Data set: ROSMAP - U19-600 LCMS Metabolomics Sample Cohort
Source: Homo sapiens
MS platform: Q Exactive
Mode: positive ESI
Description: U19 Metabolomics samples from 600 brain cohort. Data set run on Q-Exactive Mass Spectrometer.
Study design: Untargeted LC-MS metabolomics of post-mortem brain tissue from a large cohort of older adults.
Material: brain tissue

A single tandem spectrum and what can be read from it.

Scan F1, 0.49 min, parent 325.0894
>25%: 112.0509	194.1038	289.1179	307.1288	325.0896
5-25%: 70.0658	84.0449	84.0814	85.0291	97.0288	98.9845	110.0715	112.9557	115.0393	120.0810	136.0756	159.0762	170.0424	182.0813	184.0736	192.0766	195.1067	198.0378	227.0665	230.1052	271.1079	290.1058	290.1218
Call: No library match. No formula scored well. By mass alone: 120.0810 C8H10N+, 115.0393 C5H7O3+, 112.0509 C4H6N3O+, 110.0715 C5H8N3+, 97.0288 C5H5O2+, 85.0291 C4H5O2+, 84.0814 C5H10N+, 84.0449 C4H6NO+.
